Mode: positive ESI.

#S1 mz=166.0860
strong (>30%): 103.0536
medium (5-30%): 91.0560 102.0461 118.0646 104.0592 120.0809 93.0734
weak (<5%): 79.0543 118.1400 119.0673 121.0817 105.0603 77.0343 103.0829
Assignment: [M+H]+ of C9H11NO2; best candidate, uncertain: Phenylalanine, NC(Cc1ccccc1)C(=O)O. Retention 61 s.
Assigned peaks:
- m/z 120.0809 C8H10N+
- m/z 118.0646 C8H8N+
- m/z 103.0536 C8H7+
- m/z 102.0461 C8H6+•
Chance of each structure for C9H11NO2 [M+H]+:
- 0.68 Phenylalanine, NC(Cc1ccccc1)C(=O)O
- 0.32 other

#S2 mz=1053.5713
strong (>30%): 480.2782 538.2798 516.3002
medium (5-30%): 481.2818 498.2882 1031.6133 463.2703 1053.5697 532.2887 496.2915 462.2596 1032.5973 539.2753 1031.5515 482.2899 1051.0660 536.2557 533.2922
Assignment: Tentative composition C52H90N2NaO14S2+. Retention 250 s.
Assigned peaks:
- m/z 1053.5697 C52H90N2NaO14S2+ precursor
- m/z 462.2596 C27H37NNaO4+

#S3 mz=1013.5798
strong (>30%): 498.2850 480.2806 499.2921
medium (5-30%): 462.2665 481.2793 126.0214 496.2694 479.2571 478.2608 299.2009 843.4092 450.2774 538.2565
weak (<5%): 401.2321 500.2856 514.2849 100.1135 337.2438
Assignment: Tentative composition C52H89N2O13S2+. Another ion of the same compound would help confirm this. Retention 254 s.
Assigned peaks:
- m/z 843.4092 C41H67N2O12S2+
- m/z 462.2665 C26H40NO4S+
- m/z 450.2774 C32H36NO+
- m/z 299.2009 C20H27O2+
- m/z 126.0214 C2H8NO3S+

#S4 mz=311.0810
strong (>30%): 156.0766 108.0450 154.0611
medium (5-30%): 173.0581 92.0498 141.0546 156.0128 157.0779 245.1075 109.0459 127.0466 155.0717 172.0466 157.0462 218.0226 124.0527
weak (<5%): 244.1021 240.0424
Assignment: [M+H]+ of C12H14N4O4S, probably Sulfadimethoxine, COc1cc(NS(=O)(=O)c2ccc(N)cc2)nc(OC)n1. Likely class: Benzene and substituted derivatives. Retention 255 s.
Assigned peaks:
- m/z 240.0424 C9H10N3O3S+
- m/z 218.0226 C6H8N3O4S+
- m/z 173.0581 C9H7N3O+•
- m/z 156.0766 C6H10N3O2+
- m/z 154.0611 C6H8N3O2+
- m/z 141.0546 C7H9O3+
- m/z 108.0450 C6H6NO+
- m/z 92.0498 C6H6N+
Chance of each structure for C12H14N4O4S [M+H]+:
- 0.77 Sulfadimethoxine, COc1cc(NS(=O)(=O)c2ccc(N)cc2)nc(OC)n1
- 0.08 Sulfadoxine, COc1ncnc(NS(=O)(=O)c2ccc(N)cc2)c1OC
- 0.07 sulphamoprine, COc1cc(OC)nc(NS(=O)(=O)c2ccc(N)cc2)n1
- 0.08 other

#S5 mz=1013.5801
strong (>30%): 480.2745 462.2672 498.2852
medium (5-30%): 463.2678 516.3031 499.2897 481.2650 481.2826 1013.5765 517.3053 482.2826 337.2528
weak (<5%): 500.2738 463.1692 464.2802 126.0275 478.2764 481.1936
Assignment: Tentative composition C52H89N2O13S2+. Another ion of the same compound would help confirm this. Retention 275 s.
Assigned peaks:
- m/z 1013.5765 C52H89N2O13S2+ precursor
- m/z 482.2826 C36H36N+

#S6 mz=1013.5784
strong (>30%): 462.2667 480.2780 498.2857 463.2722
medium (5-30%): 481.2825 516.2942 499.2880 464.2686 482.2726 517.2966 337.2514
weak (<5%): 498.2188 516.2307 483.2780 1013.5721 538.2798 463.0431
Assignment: Tentative composition C52H89N2O13S2+. Another ion of the same compound would help confirm this. Retention 276 s.
Assigned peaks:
- m/z 1013.5721 C52H89N2O13S2+ precursor
- m/z 462.2667 C26H40NO4S+

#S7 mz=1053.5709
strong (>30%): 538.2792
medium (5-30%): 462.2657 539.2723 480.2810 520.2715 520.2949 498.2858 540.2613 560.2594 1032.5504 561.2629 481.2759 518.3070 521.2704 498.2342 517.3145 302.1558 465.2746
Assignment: The ion is C52H90N2NaO14S2+. Some main peaks are unassigned, so the spectrum may be mixed. Retention 282 s.

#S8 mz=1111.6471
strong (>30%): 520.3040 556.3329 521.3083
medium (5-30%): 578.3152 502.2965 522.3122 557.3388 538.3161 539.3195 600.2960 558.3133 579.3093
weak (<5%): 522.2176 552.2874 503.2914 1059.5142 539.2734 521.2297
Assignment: The ion is C58H99N2O14S2+. Another ion of the same compound would help confirm this. Some main peaks are unassigned, so the spectrum may be mixed. Retention 286 s.

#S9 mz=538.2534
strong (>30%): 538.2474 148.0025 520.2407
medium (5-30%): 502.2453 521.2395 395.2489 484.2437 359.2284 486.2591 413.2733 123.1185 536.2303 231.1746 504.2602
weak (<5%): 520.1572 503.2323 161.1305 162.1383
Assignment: Formula candidates: C25H42NNaO8P+, score 0.53. If right, neutral C25H42NO8P, [M+Na]+. Assuming C25H42NNaO8P+: peaks explained: 520.2407 C25H40NNaO7P+, 231.1746 C16H23O+. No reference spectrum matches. Retention 301 s.

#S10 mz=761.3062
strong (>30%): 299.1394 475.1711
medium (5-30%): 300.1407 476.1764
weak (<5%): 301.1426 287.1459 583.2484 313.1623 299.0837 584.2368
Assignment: Tentatively Bilirubin glucuronide, C=CC1=C(C)C(=Cc2[nH]c(Cc3[nH]c(C=C4NC(=O)C(C)=C4C=C)c(C)c3CCC(=O)O)c(CCC(=O)OC3OC(C(=O)O)C(O)C(O)C3O)c2C)NC1=O or a related isomer (C39H44N4O12, [M+H]+). Likely class: Tetrapyrroles and derivatives. Retention 339 s.
Assigned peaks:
- m/z 475.1711 C23H27N2O9+
- m/z 299.1394 C17H19N2O3+
Chance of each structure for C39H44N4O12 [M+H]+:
- 0.23 Bilirubin glucuronide, C=CC1=C(C)C(=Cc2[nH]c(Cc3[nH]c(C=C4NC(=O)C(C)=C4C=C)c(C)c3CCC(=O)O)c(CCC(=O)OC3OC(C(=O)O)C(O)C(O)C3O)c2C)NC1=O
- 0.21 mono(glucosyluronic acid)bilirubin, C=CC1=C(C)C(=Cc2[nH]c(Cc3[nH]c(C=C4NC(=O)C(C)=C4C=C)c(C)c3CCC(=O)OC3OC(C(=O)O)C(O)C(O)C3O)c(CCC(=O)O)c2C)NC1=O
- 0.03 C=CC1=C(C)C(=Cc2[nH]c(Cc3[nH]c(C=C4NC(=O)C(C)=C4C=C)c(C)c3CCC(=O)O)c(CCC(=O)OC3C(O)C(O)OC(C(=O)O)C3O)c2C)NC1=O
- 0.03 C=CC1=C(C)C(=Cc2[nH]c(Cc3[nH]c(C=C4NC(=O)C(C)=C4C=C)c(C)c3CCC(=O)O)c(CCC(=O)OC3C(O)OC(C(=O)O)C(O)C3O)c2C)NC1=O
- 0.50 other

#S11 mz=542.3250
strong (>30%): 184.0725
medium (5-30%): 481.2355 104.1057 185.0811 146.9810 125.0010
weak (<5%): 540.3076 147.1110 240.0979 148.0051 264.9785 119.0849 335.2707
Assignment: Probably LPC 20:5, C28H48NO7P, as [M+H]+. Retention 368 s.
Assigned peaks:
- m/z 185.0811 C9H13O4+
- m/z 184.0725 C5H15NO4P+

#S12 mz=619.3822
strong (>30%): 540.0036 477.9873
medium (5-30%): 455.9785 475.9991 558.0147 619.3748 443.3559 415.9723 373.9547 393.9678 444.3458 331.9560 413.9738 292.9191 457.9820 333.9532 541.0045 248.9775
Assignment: Tentative composition C33H56NaO9+. Another ion of the same compound would help confirm this. Some main peaks are unassigned, so the spectrum may be mixed. Retention 373 s.

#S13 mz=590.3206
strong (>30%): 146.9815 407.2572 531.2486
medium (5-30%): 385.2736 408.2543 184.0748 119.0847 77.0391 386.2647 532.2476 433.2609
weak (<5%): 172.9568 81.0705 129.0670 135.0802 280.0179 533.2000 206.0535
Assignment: A weak lead: LPC 22:6, C30H50NO7P, [M+Na]+. Retention 383 s.
Assigned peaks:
- m/z 531.2486 C27H41NaO7P+
- m/z 385.2736 C25H37O3+
- m/z 184.0748 C12H10NO+
- m/z 146.9815 C2H5NaO4P+
- m/z 135.0802 C9H11O+
- m/z 119.0847 C9H11+
- m/z 81.0705 C6H9+
- m/z 77.0391 C6H5+

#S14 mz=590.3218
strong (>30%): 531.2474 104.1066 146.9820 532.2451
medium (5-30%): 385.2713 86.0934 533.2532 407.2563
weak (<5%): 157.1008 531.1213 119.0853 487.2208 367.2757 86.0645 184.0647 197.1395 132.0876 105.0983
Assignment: A weak lead: LPC 22:6, C30H50NO7P, [M+Na]+. Retention 388 s.
Assigned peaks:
- m/z 532.2451 C26H40NNaO7P+
- m/z 531.2474 C27H41NaO7P+
- m/z 157.1008 C12H13+
- m/z 146.9820 C2H5NaO4P+
- m/z 104.1066 C5H14NO+

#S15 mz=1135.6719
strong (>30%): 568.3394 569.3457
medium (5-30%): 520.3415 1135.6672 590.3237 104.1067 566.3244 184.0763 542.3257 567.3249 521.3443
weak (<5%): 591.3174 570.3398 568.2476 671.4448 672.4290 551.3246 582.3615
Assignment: The ion is C60H101N2O14P2+. Some main peaks are unassigned, so the spectrum may be mixed. Retention 388 s.

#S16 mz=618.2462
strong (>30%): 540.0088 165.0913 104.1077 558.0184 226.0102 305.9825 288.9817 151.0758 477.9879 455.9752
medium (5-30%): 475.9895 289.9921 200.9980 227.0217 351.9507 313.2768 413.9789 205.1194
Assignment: By mass alone: 151.0758 C9H11O2+, 104.1077 C5H14NO+. Commonly read as 104.1077 (choline), though other structures fit. No confident formula. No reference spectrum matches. Retention 400 s.

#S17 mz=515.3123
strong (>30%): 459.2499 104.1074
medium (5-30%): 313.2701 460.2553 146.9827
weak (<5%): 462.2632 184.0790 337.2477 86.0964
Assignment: Losses from the precursor: C4H8 to 459.2499. By mass alone: 104.1074 C5H14NO+. Commonly read as 104.1074 (choline), though other structures fit. No confident formula. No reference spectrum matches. Retention 403 s.

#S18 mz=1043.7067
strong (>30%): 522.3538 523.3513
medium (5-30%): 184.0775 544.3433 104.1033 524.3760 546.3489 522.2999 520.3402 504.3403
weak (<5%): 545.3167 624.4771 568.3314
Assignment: The ion is C52H105N2O14P2+. Some main peaks are unassigned, so the spectrum may be mixed. Retention 408 s.

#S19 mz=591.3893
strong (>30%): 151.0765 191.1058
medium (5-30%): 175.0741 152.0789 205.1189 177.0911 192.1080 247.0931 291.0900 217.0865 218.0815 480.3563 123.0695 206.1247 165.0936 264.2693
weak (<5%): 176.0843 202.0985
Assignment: Tentative composition C34H55O8+. A better scan would help confirm this. Retention 440 s.

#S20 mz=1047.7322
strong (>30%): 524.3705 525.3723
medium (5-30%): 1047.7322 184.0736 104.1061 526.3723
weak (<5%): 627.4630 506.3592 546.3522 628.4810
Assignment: The ion is C52H109N2O14P2+. Some main peaks are unassigned, so the spectrum may be mixed. Retention 443 s.

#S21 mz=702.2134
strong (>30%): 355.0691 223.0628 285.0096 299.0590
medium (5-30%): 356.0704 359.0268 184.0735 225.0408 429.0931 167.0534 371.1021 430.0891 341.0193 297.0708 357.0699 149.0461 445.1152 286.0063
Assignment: Reads as siloxane background ion. Retention 584 s.

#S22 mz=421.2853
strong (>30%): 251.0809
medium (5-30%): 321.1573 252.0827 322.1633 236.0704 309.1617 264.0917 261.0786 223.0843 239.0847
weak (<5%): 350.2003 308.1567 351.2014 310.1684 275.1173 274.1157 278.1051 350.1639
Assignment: C27H37N2O2+; most likely C27H36N2O2 as [M+H]+. No structure assigned. A better scan would help confirm this. Retention 597 s.
Assigned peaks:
- m/z 251.0809 C15H11N2O2+
- m/z 236.0704 C15H10NO2+
Chance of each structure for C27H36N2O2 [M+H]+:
- 0.08 1-(2-ethylhexylamino)-4-(pentylamino)anthracene-9,10-dione, CCCCCNc1ccc(NCC(CC)CCCC)c2c1C(=O)c1ccccc1C2=O
- 0.06 CCCCCCCCNc1ccc(NCCCCC)c2c1C(=O)c1ccccc1C2=O (in silico)
- 0.86 other

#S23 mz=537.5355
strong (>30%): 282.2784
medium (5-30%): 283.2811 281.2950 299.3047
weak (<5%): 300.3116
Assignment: Tentatively N-[2-(hexadecanoylamino)ethyl]hexadecanamide, CCCCCCCCCCCCCCCC(=O)NCCNC(=O)CCCCCCCCCCCCCCC or a related isomer (C34H68N2O2, [M+H]+). Likely class: Fatty Acyls. Retention 605 s.
Assigned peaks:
- m/z 299.3047 C18H39N2O+
- m/z 282.2784 C18H36NO+
- m/z 281.2950 C18H37N2+
Chance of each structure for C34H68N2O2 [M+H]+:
- 0.68 N-[2-(hexadecanoylamino)ethyl]hexadecanamide, CCCCCCCCCCCCCCCC(=O)NCCNC(=O)CCCCCCCCCCCCCCC
- 0.32 other

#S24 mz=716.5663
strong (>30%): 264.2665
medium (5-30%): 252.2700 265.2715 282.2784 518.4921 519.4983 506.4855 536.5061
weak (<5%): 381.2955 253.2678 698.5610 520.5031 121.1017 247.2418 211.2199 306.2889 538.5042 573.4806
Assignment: The ion is C40H78NO9+. A better scan would help confirm this. Retention 617 s.

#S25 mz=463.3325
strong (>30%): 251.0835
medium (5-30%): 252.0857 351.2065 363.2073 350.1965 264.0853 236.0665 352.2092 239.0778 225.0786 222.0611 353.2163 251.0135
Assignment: The ion is C30H43N2O2+. A better scan would help confirm this. Retention 640 s.

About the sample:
Source: Mus musculus
Instrument: maXis
Preparation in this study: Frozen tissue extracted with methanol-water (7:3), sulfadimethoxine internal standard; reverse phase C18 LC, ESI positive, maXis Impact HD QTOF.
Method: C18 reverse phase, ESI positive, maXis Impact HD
Treatment: gavage of Taurocholic acid
Extract: methanol-water (7:3)
Material: gall bladder
Background: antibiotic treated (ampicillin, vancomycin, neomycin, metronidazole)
Health: healthy
Dataset: Antibiotic Mice All Tissue
Repository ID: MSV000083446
